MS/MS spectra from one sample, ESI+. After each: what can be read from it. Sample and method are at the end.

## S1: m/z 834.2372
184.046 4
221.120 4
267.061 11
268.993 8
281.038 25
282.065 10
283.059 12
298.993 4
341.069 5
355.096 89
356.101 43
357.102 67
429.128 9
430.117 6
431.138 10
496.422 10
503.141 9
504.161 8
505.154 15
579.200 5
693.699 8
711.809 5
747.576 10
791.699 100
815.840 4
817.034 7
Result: Likely siloxane background ion. This scan alone may not settle the call. Estimated probability 0.93. Elutes at 65.2 min.

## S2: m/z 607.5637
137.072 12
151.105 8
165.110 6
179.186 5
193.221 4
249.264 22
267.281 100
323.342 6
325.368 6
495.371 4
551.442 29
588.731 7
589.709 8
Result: Tentative composition C39H75O4+. This scan alone may not settle the call. Elutes at 65.2 min.

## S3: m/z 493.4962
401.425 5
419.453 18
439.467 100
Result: The ion is C33H65O2+. This ion alone may not settle the call. Elutes at 65.0 min.

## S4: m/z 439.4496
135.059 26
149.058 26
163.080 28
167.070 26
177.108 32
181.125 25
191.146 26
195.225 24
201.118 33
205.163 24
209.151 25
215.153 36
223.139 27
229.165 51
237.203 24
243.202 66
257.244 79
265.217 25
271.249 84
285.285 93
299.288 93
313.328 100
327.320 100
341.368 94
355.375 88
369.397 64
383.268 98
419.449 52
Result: Tentative composition C29H59O2+. This scan alone may not settle the call. Some main peaks are unassigned, so the spectrum may be mixed. Elutes at 65.0 min.

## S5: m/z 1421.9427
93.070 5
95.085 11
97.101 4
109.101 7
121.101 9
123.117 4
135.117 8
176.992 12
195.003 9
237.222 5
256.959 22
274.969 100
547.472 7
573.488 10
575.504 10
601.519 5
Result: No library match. No confident formula. Low-mass fragments fit 135.117 C10H15+, 121.101 C9H13+, 109.101 C8H13+, 95.085 C7H11+. Elutes at 65.0 min.

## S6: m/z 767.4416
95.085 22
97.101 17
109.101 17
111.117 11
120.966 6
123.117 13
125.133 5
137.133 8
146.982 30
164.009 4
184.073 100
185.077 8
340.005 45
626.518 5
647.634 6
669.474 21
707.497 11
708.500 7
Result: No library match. No confident formula. Low-mass fragments fit 137.133 C10H17+, 123.117 C9H15+, 111.117 C8H15+, 109.101 C8H13+, 97.101 C7H13+, 95.085 C7H11+. Elutes at 65.3 min.

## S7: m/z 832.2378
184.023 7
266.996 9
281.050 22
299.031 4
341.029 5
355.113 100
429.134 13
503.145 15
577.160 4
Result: Likely siloxane background ion. This scan alone may not settle the call. Estimated probability 0.93. Elutes at 65.2 min.

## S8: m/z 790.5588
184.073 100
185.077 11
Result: C42H81NO10P+; most likely C42H80NO10P as [M+H]+. No structure assigned. This scan alone may not settle the call. Estimated probability 0.73. Elutes at 64.9 min.
Assigned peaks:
  184.073 C5H15NO4P+

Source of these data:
Organism or sample type: Homo sapiens
Instrument: LTQ Orbitrap Velos
Study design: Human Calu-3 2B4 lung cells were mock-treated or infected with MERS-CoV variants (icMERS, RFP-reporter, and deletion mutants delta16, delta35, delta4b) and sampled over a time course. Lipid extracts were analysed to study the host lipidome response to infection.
Material: Calu-3 2B4 cells
Time: 12 hours
Method: lipidomics, positive mode
Treatment: MERS-CoV expressing RFP infection
Dataset: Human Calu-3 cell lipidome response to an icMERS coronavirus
